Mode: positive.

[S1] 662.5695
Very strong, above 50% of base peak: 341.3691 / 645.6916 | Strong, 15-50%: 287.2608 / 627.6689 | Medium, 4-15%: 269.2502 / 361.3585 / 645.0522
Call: Ion formula probably C41H76NO5+. This scan alone may not settle the call. Some main peaks are unassigned, so the spectrum may be mixed. tR 61.6 min.

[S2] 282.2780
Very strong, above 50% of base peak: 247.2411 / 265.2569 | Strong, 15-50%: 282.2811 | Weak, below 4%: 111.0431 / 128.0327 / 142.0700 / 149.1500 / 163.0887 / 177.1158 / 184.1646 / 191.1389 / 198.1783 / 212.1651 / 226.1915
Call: Ion formula probably C18H36NO+. Some main peaks are unassigned, so the spectrum may be mixed. tR 61.7 min.

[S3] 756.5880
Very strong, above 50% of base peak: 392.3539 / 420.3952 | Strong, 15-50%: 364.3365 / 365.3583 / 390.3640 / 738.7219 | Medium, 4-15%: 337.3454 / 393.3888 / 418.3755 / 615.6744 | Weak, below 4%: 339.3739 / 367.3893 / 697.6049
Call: Composition C43H83NO7P+; not identified further. This scan alone may not settle the call. tR 61.7 min.

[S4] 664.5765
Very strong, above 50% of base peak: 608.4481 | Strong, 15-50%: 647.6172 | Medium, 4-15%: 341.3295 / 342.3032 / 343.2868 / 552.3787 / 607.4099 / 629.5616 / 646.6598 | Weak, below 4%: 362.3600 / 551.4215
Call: Ion formula probably C41H76NO5+. What was isolated is the M+2 isotope of that ion. tR 61.8 min.

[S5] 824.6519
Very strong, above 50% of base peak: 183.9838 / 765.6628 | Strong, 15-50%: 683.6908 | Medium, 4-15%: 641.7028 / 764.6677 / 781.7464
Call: Ion formula probably C48H91NO7P+. This scan alone may not settle the call. Some main peaks are unassigned, so the spectrum may be mixed. tR 61.9 min.

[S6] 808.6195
Very strong, above 50% of base peak: 184.0731 [C5H15NO4P+] | Strong, 15-50%: 146.9816 / 356.2943 [C24H38NO+] | Medium, 4-15%: 91.0538 [C7H7+] / 93.0694 [C7H9+] / 95.0851 [C7H11+] / 105.0697 [C8H9+] / 109.1010 [C8H13+] / 119.0853 [C9H11+] / 121.1010 [C9H13+] / 262.2528 [C18H32N+] / 264.2687 [C18H34N+] / 388.2914 / 419.3523 [C27H47O3+]
Call: Ion formula probably C47H87NO7P+. (p = 0.51). tR 61.9 min.

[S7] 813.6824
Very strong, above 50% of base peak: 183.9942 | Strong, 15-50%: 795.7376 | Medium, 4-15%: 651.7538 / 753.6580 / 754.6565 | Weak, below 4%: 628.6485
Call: Ion formula probably C47H94N2O6P+. This scan alone may not settle the call. tR 62.0 min.

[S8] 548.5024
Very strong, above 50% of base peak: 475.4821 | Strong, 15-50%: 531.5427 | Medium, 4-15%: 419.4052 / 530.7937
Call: Composition C35H66NO3+; not identified further. This scan alone may not settle the call. Some main peaks are unassigned, so the spectrum may be mixed. tR 62.1 min.

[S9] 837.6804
Very strong, above 50% of base peak: 146.9816 [C2H5NaO4P+] / 654.6138 [C42H81NNaO2+ loss of C5H14NO4P] | Strong, 15-50%: 632.6331 [C42H82NO2+] | Medium, 4-15%: 184.0731 / 778.6064 [C44H86NNaO6P+ loss of C3H9N] | Weak, below 4%: 614.6210 / 653.5966
Call: Likely the lipid SM 42:1;O2 (C47H95N2O6P, [M+Na]+). (p = 0.81). tR 62.1 min.

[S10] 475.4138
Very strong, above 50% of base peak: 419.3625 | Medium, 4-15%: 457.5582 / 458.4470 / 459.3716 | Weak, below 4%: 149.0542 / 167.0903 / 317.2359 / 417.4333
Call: Ion formula probably C31H55O3+. This scan alone may not settle the call. Some main peaks are unassigned, so the spectrum may be mixed. tR 62.2 min.

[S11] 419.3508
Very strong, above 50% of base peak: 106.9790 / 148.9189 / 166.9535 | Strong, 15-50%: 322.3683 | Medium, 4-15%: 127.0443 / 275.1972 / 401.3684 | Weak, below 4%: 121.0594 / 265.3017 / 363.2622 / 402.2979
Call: Composition C27H47O3+; not identified further. This scan alone may not settle the call. Some main peaks are unassigned, so the spectrum may be mixed. tR 62.2 min.

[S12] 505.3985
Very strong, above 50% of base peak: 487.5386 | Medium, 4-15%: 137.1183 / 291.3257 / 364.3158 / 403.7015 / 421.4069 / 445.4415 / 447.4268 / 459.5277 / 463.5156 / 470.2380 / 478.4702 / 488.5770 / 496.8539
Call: Ion formula probably C30H53N2O4+. This scan alone may not settle the call. tR 62.3 min.

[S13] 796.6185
Very strong, above 50% of base peak: 146.9816 [C2H5NaO4P+] / 184.0731 / 591.5703 [C39H75O3+] / 737.5449 [C41H79NaO7P+ loss of C3H9N] | Strong, 15-50%: 613.5529 | Medium, 4-15%: 655.5607 / 796.6172 [precursor] | Weak, below 4%: 164.0080 / 264.2681 / 265.2522 / 633.5787 / 736.5328
Call: Ion formula probably C44H88NNaO7P+. Likely class: Glycerophospholipids. (p = 0.80). tR 62.4 min.

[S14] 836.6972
Very strong, above 50% of base peak: 292.2996 [C20H38N+] | Strong, 15-50%: 280.2995 [C19H38N+] | Medium, 4-15%: 184.0731 / 264.2683 [C18H34N+] / 310.3100 [C20H40NO+] / 653.6044 [C41H81O5+ loss of C9H13NO3] / 656.6339 [C44H82NO2+ loss of C6H12O6] / 658.6488 [C44H84NO2+ loss of C6H10O6] | Weak, below 4%: 146.9816 / 294.3152 / 644.6340 / 652.5992 / 777.5966
Call: Tentatively the lipid HexCer 44:3;O2 (C50H93NO8, [M+H]+). (p = 0.65). tR 62.5 min.

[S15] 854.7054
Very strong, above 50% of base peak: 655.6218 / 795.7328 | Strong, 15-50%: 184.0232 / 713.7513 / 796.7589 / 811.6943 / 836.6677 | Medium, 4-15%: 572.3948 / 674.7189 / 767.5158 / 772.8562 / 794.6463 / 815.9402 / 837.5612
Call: Ion formula probably C50H96NO9+. This ion alone may not settle the call. tR 62.6 min.

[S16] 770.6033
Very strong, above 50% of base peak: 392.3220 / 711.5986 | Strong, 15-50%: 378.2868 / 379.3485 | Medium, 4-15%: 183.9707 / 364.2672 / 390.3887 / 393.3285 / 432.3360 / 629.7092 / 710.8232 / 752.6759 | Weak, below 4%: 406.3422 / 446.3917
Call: Ion formula probably C44H85NO7P+. tR 62.6 min.

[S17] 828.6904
Very strong, above 50% of base peak: 183.9996 [C7H4O6+•] / 810.7334 | Strong, 15-50%: 629.7573 / 648.7212 / 687.7236 / 785.6743 | Medium, 4-15%: 185.0690 [C8H11NO4+•] / 666.8015 / 686.8279 / 705.8168 / 769.6089 / 770.5578 / 811.7747 | Weak, below 4%: 685.8812
Call: Ion formula probably C48H94NO9+. This scan alone may not settle the call. (p = 0.70). tR 62.6 min.

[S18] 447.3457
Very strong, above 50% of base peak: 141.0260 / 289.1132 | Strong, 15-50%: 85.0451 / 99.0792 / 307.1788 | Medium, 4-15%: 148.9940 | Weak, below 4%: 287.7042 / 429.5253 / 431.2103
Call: Ion formula probably C28H47O4+. This scan alone may not settle the call. Some main peaks are unassigned, so the spectrum may be mixed. tR 62.6 min.

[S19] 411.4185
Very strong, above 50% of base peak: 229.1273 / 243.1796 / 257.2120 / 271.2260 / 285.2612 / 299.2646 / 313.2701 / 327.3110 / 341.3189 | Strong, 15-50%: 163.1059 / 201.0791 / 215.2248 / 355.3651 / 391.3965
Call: Ion formula probably C27H55O2+. This scan alone may not settle the call. Some main peaks are unassigned, so the spectrum may be mixed. tR 62.7 min.

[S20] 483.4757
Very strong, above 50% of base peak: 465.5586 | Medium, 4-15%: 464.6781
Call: Ion formula probably C31H63O3+. This scan alone may not settle the call. Some main peaks are unassigned, so the spectrum may be mixed. tR 62.7 min.

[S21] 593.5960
Very strong, above 50% of base peak: 310.3100 [C20H40NO+] | Strong, 15-50%: 309.3264 [C20H41N2+] / 327.3365 [C20H43N2O+] | Weak, below 4%: 593.5984 [precursor]
Call: [M+H]+ of C38H76N2O2; probably CCCCCCCCCCCCCCCCCC(=O)NCCNC(=O)CCCCCCCCCCCCCCCCC or a near isomer. Likely class: Fatty Acyls. (p = 0.75). tR 62.7 min.
Possible structures for C38H76N2O2 [M+H]+ (probability): CCCCCCCCCCCCCCCCCC(=O)NCCNC(=O)CCCCCCCCCCCCCCCCC, p=75% | something else, p=25%

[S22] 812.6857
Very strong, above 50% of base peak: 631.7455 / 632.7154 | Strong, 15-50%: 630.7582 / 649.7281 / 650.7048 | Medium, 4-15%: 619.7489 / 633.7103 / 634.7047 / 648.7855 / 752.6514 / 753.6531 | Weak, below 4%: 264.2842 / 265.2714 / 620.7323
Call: Ion formula probably C48H95NO6P+. This ion alone may not settle the call. tR 62.7 min.

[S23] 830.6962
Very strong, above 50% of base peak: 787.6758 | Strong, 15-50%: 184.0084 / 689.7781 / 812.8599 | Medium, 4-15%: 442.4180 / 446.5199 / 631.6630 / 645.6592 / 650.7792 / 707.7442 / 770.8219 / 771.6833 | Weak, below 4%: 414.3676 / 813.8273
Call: Composition C48H97NO7P+; not identified further. This scan alone may not settle the call. tR 62.7 min.

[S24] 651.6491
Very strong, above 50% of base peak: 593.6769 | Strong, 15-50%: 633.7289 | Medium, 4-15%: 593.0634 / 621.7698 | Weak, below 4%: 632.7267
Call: Reads as inorganic or metal-containing ion. (p = 0.65). tR 62.7 min.

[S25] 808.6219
Very strong, above 50% of base peak: 420.3370 | Strong, 15-50%: 389.3138 | Medium, 4-15%: 392.3178 / 417.3591 / 446.3458 / 667.6363 [C46H83O2+ loss of CH4NO5P] / 749.6101 / 790.6217
Call: Ion formula probably C47H87NO7P+. This scan alone may not settle the call. (p = 0.79). tR 62.9 min.

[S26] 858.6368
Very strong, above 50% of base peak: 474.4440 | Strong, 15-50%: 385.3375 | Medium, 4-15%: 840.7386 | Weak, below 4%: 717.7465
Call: Composition C51H89NO7P+; not identified further. Likely class: Glycerophospholipids. This scan alone may not settle the call. (p = 0.96). tR 62.9 min.

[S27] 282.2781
Very strong, above 50% of base peak: 282.2789 [precursor] | Strong, 15-50%: 97.1008 [C7H13+ loss of C11H23NO] / 111.1166 [C8H15+ loss of C10H21NO] / 114.0911 [C6H12NO+ loss of C12H24] / 135.1167 [C10H15+ loss of C8H21NO] / 149.1323 [C11H17+ loss of C7H19NO] / 247.2419 [C18H31+ loss of H2O + NH3] / 265.2523 [C18H33O+ loss of NH3] | Medium, 4-15%: 95.0852 [C7H11+ loss of C11H25NO] / 109.1009 [C8H13+ loss of C10H23NO] / 121.1009 [C9H13+ loss of C9H23NO] / 128.1068 [C7H14NO+ loss of C11H22] / 142.1225 [C8H16NO+ loss of C10H20] / 163.1480
Call: Tentatively the lipid FA 18:1 amide (C18H35NO, [M+H]+). (p = 0.62). tR 63.0 min.

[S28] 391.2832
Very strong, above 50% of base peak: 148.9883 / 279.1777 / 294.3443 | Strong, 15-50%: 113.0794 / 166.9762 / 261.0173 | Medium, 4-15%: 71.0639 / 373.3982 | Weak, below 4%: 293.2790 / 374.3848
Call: Ion formula probably C24H39O4+. This scan alone may not settle the call. Some main peaks are unassigned, so the spectrum may be mixed. tR 63.0 min.

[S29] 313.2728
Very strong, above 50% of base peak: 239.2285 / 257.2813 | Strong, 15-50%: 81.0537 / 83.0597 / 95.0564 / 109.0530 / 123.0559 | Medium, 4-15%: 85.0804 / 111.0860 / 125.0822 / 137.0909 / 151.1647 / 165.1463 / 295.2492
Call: Ion formula probably C19H37O3+. This scan alone may not settle the call. tR 63.2 min.

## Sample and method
Species: Homo sapiens
Mass spectrometer: LTQ Orbitrap Velos
Treatment: MERS-CoV delta35 mutant infection
Method: lipidomics, positive mode
Time: 3 hours
Material: Calu-3 2B4 cells
Dataset: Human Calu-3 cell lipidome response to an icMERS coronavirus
